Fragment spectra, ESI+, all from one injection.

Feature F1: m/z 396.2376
83.0486	100	C5H7O+
179.1424	26	C12H19O+
143.0697	22	C7H11O3+
115.0748	19	C6H11O2+
254.1742	9	C14H24NO3+
172.1327	5	C9H18NO2+
95.0848	4
383.9985	4
161.1316	4
123.0793	4
384.9984	3
121.1013	3
236.1651	3
Call: Ion formula probably C21H34NO6+. Estimated probability 0.53. tR 7.4 min.

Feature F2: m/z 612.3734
612.3720	100	C32H54NO10+ precursor
594.3610	70	C32H52NO9+
520.3606	35	C30H50NO6+
538.3719	19	C30H52NO7+
316.1748	14	C15H26NO6+
576.3536	12
281.1741	11	C16H25O4+
143.0686	8
155.0695	7	C8H11O3+
258.1324	7	C12H20NO5+
286.1629	7	C14H24NO5+
397.4807	6
454.9099	5
263.1626	5	C16H23O3+
369.7190	5
266.7832	5
84.0436	4	C4H6NO+
315.1936	4	C20H27O3+
442.6606	4
193.0693	4	C7H13O6+
60.0439	4	C2H6NO+
159.1141	4
167.1068	4	C10H15O2+
Call: Ion formula probably C32H54NO10+. A better scan would help confirm this. Estimated probability 0.85. tR 7.4 min.

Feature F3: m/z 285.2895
285.2892	100	C17H37N2O+ precursor
240.2316	95	C15H30NO+
Call: [M+H]+ of C17H36N2O; a weak lead is N-[3-(Dimethylamino)propyl]dodecanamide, CCCCCCCCCCCC(=O)NCCCN(C)C or something close to it. Likely class: Fatty Acyls. Estimated probability 0.66. tR 7.6 min.
Possible structures for C17H36N2O [M+H]+ (probability): N-[3-(Dimethylamino)propyl]dodecanamide, CCCCCCCCCCCC(=O)NCCCN(C)C, p=66% | none of these, p=34%

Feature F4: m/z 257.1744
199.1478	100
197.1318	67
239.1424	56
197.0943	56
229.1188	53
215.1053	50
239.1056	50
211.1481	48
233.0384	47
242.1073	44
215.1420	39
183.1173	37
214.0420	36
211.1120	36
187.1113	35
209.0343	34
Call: Ion formula probably C14H25O4+. This spectrum alone may not be enough to confirm it. tR 7.6 min.

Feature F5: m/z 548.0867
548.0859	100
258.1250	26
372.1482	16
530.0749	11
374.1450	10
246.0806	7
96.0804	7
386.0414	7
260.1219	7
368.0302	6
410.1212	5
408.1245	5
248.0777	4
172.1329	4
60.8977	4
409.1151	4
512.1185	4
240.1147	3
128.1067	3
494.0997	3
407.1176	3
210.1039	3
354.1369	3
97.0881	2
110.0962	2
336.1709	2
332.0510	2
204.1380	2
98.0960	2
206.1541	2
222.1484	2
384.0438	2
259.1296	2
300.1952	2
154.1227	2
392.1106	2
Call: Mass differences fit H2O to 530.0749. By mass alone: 172.1329 C9H18NO2+, 128.1067 C7H14NO+, 110.0962 C7H12N+, 98.0960 C6H12N+, 96.0804 C6H10N+. tR 7.7 min.

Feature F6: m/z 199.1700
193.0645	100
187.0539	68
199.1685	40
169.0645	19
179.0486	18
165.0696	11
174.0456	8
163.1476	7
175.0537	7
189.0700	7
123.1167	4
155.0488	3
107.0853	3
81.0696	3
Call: Not annotated. tR 7.8 min.

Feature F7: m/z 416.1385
109.0643	100	C7H9O+
126.0909	40	C7H12NO+
195.0567	35	C11H12ClO+
223.0516	22	C12H12ClO2+
305.1296	21	C18H22ClO2+
81.0695	20	C6H9+
161.0956	14	C11H13O+
269.1530	12	C18H21O2+
166.0858	12	C9H12NO2+
159.0799	11	C11H11O+
341.1059	11	C18H23Cl2O2+
251.1424	10	C18H19O+
197.0724	10	C11H14ClO+
259.0279	9	C12H13Cl2O2+
155.0255	8	C8H8ClO+
287.1189	8	C18H20ClO+
223.1476	8	C17H19+
133.1007	7	C10H13+
416.1362	7	C20H28Cl2NO4+ precursor
187.0750	6	C12H11O2+
184.0966	6	C9H14NO3+
219.0565	6	C13H12ClO+
241.1584	6	C17H21O+
277.1357	5
145.1005	5	C11H13+
169.0771	5	C10H14Cl+
233.0487	5	C11H15Cl2O+
380.1590	5
304.1456	4	C18H23ClNO+
259.1241	4	C17H20Cl+
177.0908	4
344.1848	4
76.0389	3
362.1497	3
163.1117	3
179.0613	3
Call: Ion formula probably C20H28Cl2NO4+. Estimated probability 0.62. tR 8.0 min.

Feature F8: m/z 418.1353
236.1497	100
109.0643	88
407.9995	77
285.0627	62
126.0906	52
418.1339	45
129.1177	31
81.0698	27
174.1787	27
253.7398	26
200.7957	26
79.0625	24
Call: By mass alone: 126.0906 C7H12NO+, 109.0643 C7H9O+, 81.0698 C6H9+. tR 8.0 min.

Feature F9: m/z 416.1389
109.0644	100	C7H9O+
126.0910	78	C7H12NO+
195.0569	40	C11H12ClO+
305.1295	30	C18H22ClO2+
81.0695	28	C6H9+
223.0518	23	C12H12ClO2+
161.0960	22	C11H13O+
269.1534	21	C18H21O2+
166.0861	17	C9H12NO2+
341.1057	16	C18H23Cl2O2+
416.1382	14	C20H28Cl2NO4+ precursor
159.0803	13	C11H11O+
184.0965	12	C9H14NO3+
251.1424	12	C18H19O+
380.1617	11	C20H27ClNO4+
133.1010	11	C10H13+
259.0282	10	C12H13Cl2O2+
287.1193	10	C18H20ClO+
197.0723	10	C11H14ClO+
241.1589	9
344.1851	9
187.0754	8	C12H11O2+
223.1477	7	C17H19+
169.0773	7	C10H14Cl+
233.0488	6	C11H15Cl2O+
155.0255	6	C8H8ClO+
143.0853	6	C11H11+
277.1346	5	C17H22ClO+
304.1458	5	C18H23ClNO+
259.1255	4
145.1011	4
201.0911	4
105.0697	4
215.1285	4
179.0625	3
142.0860	3
Call: Ion formula probably C20H28Cl2NO4+. Estimated probability 0.62. tR 8.2 min.

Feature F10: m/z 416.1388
109.0643	100	C7H9O+
126.0909	75	C7H12NO+
195.0566	38	C11H12ClO+
305.1294	36	C18H22ClO2+
81.0694	32	C6H9+
223.0514	28	C12H12ClO2+
269.1529	24	C18H21O2+
161.0956	22	C11H13O+
341.1060	19	C18H23Cl2O2+
166.0859	19	C9H12NO2+
416.1372	16	C20H28Cl2NO4+ precursor
159.0800	13	C11H11O+
380.1610	12	C20H27ClNO4+
251.1426	11	C18H19O+
197.0720	11	C11H14ClO+
259.0279	11	C12H13Cl2O2+
344.1839	10
184.0963	10	C9H14NO3+
133.1008	10	C10H13+
241.1579	10	C17H21O+
223.1475	9	C17H19+
287.1200	9
155.0253	8	C8H8ClO+
233.0489	8	C11H15Cl2O+
187.0750	7	C12H11O2+
169.0773	7	C10H14Cl+
259.1241	6	C17H20Cl+
219.0560	6	C13H12ClO+
76.0390	5	C2H6NO2+
143.0850	5	C11H11+
277.1350	4	C17H22ClO+
304.1467	4
145.1005	4	C11H13+
179.0620	4	C11H12Cl+
105.0693	4
142.0859	4
Call: Ion formula probably C20H28Cl2NO4+. Estimated probability 0.62. tR 8.2 min.

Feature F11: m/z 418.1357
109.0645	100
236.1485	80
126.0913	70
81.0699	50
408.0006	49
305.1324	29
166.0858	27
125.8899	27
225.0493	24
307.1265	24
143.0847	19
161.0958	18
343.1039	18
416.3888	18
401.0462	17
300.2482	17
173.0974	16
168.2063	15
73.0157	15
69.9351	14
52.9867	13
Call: Mass differences fit C2H5NO2 to 343.1039. By mass alone: 166.0858 C9H12NO2+, 143.0847 C11H11+, 126.0913 C7H12NO+, 109.0645 C7H9O+, 81.0699 C6H9+. tR 8.2 min.

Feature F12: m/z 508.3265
508.3247	100	C28H46NO7+ precursor
104.1064	62	C5H14NO+
132.1012	25	C6H14NO2+
178.1064	7	C7H16NO4+
86.0959	3	C5H12N+
Call: Likely CCC=CCC=CCC=CCC=CCC=CCC(=O)OCC(O)COC(OCC[N+](C)(C)C)C(=O)[O-] or a close isomer (C28H45NO7, [M+H]+). Estimated probability 0.70. tR 8.3 min.
Possible structures for C28H45NO7 [M+H]+ (probability): CCC=CCC=CCC=CCC=CCC=CCC(=O)OCC(O)COC(OCC[N+](C)(C)C)C(=O)[O-], p=70% | none of these, p=30%

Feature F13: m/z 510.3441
104.1064	100	C5H14NO+
510.3384	98	C28H48NO7+ precursor
132.1013	30	C6H14NO2+
105.1096	14
178.1068	5	C7H16NO4+
133.1049	5
86.0959	3
Call: Likely LDGCC 18:4, CCC=CCC=CCC=CCC=CCCCCC(=O)OCC(O)COC(OCC[N+](C)(C)C)C(=O)[O-] or a close isomer (C28H47NO7, [M+H]+). Likely class: Fatty Acyls. Estimated probability 0.77. tR 8.5 min.
Possible structures for C28H47NO7 [M+H]+ (probability): LDGCC 18:4, CCC=CCC=CCC=CCC=CCCCCC(=O)OCC(O)COC(OCC[N+](C)(C)C)C(=O)[O-], p=77% | none of these, p=23%

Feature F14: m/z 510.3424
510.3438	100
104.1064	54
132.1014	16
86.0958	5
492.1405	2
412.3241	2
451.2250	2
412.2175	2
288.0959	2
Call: By mass alone: 132.1014 C6H14NO2+, 104.1064 C5H14NO+, 86.0958 C5H12N+. tR 8.6 min.

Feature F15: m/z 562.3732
104.1064	100	C5H14NO+
562.3719	92	C32H52NO7+ precursor
132.1014	33	C6H14NO2+
178.1069	9	C7H16NO4+
105.1099	3
86.0963	3
Call: [M+H]+ of C32H51NO7; a weak lead is LDGCC 22:6, CCC=CCC=CCC=CCC=CCC=CCC=CCCC(=O)OCC(O)COC(OCC[N+](C)(C)C)C(=O)[O-] or something close to it. Estimated probability 0.65. tR 9.0 min.
Possible structures for C32H51NO7 [M+H]+ (probability): LDGCC 22:6, CCC=CCC=CCC=CCC=CCC=CCC=CCCC(=O)OCC(O)COC(OCC[N+](C)(C)C)C(=O)[O-], p=65% | CCC=CCC=CCC=CCC=CCC=CCC=CCCC(=O)OC(CO)COC(OCC[N+](C)(C)C)C(=O)[O-] (in silico), p=3% | none of these, p=32%

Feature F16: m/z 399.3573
296.2933	100	C19H38NO+
167.0326	5
257.0798	5
271.0948	4
381.2429	3
Call: Likely pendecamaine, CCCCCCCCCCCCCCCC(=O)NCCC[N+](C)(C)CC(=O)[O-] or a close isomer (C23H46N2O3, [M+H]+). Likely class: Carboxylic acids and derivatives. Estimated probability 0.78. tR 9.2 min.
Possible structures for C23H46N2O3 [M+H]+ (probability): pendecamaine, CCCCCCCCCCCCCCCC(=O)NCCC[N+](C)(C)CC(=O)[O-], p=78% | none of these, p=22%

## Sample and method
Source given for the study: environmental samples
Acquired on: LTQ Orbitrap Elite
Sample: material: seawater dissolved organic matter; setting: coastal pier, diel sampling; extract: PPL solid-phase extraction; method: positive mode DDA LC-MS/MS, LTQ Orbitrap Elite
Title: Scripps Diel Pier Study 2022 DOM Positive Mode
